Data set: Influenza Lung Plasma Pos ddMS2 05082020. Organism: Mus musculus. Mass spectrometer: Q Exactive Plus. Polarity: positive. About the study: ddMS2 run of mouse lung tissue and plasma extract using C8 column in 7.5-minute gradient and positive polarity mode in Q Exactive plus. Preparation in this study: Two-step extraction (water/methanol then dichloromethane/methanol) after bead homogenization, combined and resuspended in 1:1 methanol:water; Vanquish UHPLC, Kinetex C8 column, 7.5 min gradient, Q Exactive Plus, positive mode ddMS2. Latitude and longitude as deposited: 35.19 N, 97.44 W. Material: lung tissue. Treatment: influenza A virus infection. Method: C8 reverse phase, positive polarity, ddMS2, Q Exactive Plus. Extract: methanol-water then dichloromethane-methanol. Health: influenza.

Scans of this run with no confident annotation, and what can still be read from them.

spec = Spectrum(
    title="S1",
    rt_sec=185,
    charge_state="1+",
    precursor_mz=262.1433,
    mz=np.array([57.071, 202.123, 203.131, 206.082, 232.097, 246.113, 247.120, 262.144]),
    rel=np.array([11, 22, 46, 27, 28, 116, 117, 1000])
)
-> Ion C15H20NO3+, likely [M+H]+ of C15H19NO3; structure open.

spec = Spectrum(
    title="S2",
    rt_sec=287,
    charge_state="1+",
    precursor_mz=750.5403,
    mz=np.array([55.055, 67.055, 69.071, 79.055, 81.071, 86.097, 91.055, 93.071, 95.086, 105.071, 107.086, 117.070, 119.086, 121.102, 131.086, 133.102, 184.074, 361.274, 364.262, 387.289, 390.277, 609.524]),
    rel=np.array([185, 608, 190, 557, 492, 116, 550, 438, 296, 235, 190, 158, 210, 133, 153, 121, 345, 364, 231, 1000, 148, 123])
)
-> Ion formula C43H77NO7P+; adduct and structure open. Likely class: Glycerophospholipids. Estimated probability 0.96.
Peak formulas, by exact mass: 55.055 = C4H7+; 67.055 = C5H7+; 69.071 = C5H9+; 79.055 = C6H7+; 81.071 = C6H9+; 86.097 = C5H12N+; 91.055 = C7H7+; 93.071 = C7H9+; 95.086 = C7H11+; 105.071 = C8H9+; 107.086 = C8H11+; 117.070 = C9H9+; 119.086 = C9H11+; 121.102 = C9H13+; 131.086 = C10H11+; 133.102 = C10H13+; 184.074 = C5H15NO4P+; 361.274 = C23H37O3+; 364.262 = C18H39NO4P+; 390.277 = C20H41NO4P+

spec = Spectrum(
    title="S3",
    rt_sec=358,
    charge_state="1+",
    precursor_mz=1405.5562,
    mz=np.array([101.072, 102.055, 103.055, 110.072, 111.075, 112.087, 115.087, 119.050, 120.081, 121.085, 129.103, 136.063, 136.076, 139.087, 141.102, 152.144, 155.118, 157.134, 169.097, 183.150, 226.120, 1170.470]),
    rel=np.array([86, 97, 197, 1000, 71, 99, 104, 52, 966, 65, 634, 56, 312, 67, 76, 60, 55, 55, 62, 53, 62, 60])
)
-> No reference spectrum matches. No confident formula. By mass alone: 157.134 C8H17N2O+, 155.118 C8H15N2O+, 152.144 C10H18N+, 136.076 C8H10NO+, 136.063 C5H6N5+, 129.103 C6H13N2O+, 120.081 C8H10N+, 115.087 C5H11N2O+, 112.087 C5H10N3+, 110.072 C5H8N3+, 103.055 C8H7+, 102.055 C4H8NO2+, 101.072 C4H9N2O+.

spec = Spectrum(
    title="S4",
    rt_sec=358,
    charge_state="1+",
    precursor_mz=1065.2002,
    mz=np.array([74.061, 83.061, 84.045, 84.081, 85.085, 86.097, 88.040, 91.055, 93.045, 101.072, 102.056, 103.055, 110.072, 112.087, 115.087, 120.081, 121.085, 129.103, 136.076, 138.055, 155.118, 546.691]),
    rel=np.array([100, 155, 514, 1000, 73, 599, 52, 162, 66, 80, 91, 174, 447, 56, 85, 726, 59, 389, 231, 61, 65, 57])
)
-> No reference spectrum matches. No confident formula. By mass alone: 138.055 C7H8NO2+, 136.076 C8H10NO+, 120.081 C8H10N+, 115.087 C5H11N2O+, 112.087 C5H10N3+, 110.072 C5H8N3+, 103.055 C8H7+, 102.056 C4H8NO2+, 101.072 C4H9N2O+, 93.045 C5H5N2+, 91.055 C7H7+, 88.040 C3H6NO2+, 86.097 C5H12N+, 84.081 C5H10N+, 84.045 C4H6NO+, 83.061 C4H7N2+, 74.061 C3H8NO+.

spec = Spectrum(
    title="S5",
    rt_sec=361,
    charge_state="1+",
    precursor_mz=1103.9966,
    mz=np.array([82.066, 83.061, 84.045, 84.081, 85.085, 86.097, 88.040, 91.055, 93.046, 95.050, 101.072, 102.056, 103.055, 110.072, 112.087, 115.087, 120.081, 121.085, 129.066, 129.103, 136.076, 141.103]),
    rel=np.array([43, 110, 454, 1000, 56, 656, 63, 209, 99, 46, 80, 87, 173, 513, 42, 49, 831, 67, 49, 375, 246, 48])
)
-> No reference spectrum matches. No confident formula. By mass alone: 136.076 C8H10NO+, 129.103 C6H13N2O+, 120.081 C8H10N+, 110.072 C5H8N3+, 103.055 C8H7+, 102.056 C4H8NO2+, 101.072 C4H9N2O+, 93.046 C5H5N2+, 91.055 C7H7+, 88.040 C3H6NO2+, 86.097 C5H12N+, 84.081 C5H10N+, 84.045 C4H6NO+, 83.061 C4H7N2+.

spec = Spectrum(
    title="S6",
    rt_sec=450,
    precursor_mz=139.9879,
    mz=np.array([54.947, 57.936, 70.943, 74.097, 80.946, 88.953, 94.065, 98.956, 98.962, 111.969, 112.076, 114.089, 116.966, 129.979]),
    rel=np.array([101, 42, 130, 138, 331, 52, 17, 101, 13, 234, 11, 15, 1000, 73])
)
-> Likely inorganic or metal-containing ion. Estimated probability 0.80.
